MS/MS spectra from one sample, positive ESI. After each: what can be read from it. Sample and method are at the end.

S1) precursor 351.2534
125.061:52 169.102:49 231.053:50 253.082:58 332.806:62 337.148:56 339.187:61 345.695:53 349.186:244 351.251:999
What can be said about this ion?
Best ion formula, uncertain: C19H36NaO4+. This ion alone may not settle the call. Elutes at 422 s.

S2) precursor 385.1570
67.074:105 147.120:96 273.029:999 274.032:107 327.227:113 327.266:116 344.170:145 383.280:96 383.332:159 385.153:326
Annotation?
Tentatively 2-Ethylhexyl diphenyl phosphate, CCCCC(CC)COP(=O)(Oc1ccccc1)Oc1ccccc1 (C20H27O4P, [M+Na]+). Elutes at 452 s.
Peaks:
  273.029 C12H11NaO4P+ (loss of C8H16)
  385.153 C20H27NaO4P+ precursor
Chance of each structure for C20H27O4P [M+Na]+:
  61% 2-Ethylhexyl diphenyl phosphate, CCCCC(CC)COP(=O)(Oc1ccccc1)Oc1ccccc1
  39% other

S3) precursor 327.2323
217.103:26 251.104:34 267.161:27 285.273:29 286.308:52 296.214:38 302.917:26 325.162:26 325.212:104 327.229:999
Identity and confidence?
Best ion formula, uncertain: C22H31O2+. This scan alone may not settle the call. Elutes at 453 s.

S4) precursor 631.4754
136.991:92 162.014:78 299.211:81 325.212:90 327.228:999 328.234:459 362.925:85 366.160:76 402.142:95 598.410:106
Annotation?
Best ion formula, uncertain: C40H64NaO4+. This scan alone may not settle the call. Elutes at 487 s.

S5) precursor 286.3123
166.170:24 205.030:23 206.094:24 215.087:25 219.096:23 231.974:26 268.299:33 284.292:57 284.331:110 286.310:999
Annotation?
Best ion formula, uncertain: C18H40NO+. This scan alone may not settle the call. Elutes at 429 s.

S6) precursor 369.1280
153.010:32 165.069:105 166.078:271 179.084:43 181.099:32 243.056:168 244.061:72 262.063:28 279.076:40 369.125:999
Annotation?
C21H22O4P+; most likely C21H21O4P as [M+H]+. No structure assigned. Elutes at 417 s.
Peaks:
  279.076 C14H16O4P+ (loss of C7H6)
  369.125 C21H22O4P+ precursor
Chance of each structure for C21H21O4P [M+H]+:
  21% Tri-m-Tolyl Phosphate, Cc1cccc(OP(=O)(Oc2cccc(C)c2)Oc2cccc(C)c2)c1
  16% Cc1ccc(OP(=O)(Oc2cccc(C)c2)Oc2cccc(C)c2)cc1
  8% Tri-o-tolyl phosphate, Cc1ccccc1OP(=O)(Oc1ccccc1C)Oc1ccccc1C
  5% Tris(4-methylphenyl) phosphate, Cc1ccc(OP(=O)(Oc2ccc(C)cc2)Oc2ccc(C)cc2)cc1
  4% (3-methylphenyl) bis(4-methylphenyl) phosphate, Cc1ccc(OP(=O)(Oc2ccc(C)cc2)Oc2cccc(C)c2)cc1
  46% other

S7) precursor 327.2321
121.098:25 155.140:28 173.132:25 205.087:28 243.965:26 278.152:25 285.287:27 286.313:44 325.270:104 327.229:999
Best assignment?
Best ion formula, uncertain: C20H32NaO2+. This ion alone may not settle the call. Elutes at 486 s.

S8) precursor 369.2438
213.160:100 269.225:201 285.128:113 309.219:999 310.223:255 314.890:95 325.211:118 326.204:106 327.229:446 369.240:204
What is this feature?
C22H34NaO3+; most likely C22H34O3 as [M+Na]+. No structure assigned. This scan alone may not settle the call. Elutes at 455 s.
Peaks:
  309.219 C20H30NaO+ (loss of C2H4O2)
  325.211 C20H30NaO2+ (loss of C2H4O)
  327.229 C20H32NaO2+ (loss of C2H2O)
  369.240 C22H34NaO3+ precursor

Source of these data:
Organism: Cyanobacteria
MS platform: maXis
Preparation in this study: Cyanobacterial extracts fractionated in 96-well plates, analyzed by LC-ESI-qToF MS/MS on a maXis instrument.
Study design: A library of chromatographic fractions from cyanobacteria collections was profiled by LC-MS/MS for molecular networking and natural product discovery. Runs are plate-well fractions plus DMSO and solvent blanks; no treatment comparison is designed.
Sample metadata: method: LC-ESI-qToF MS/MS, maXis
Dataset: Cyanobacteria
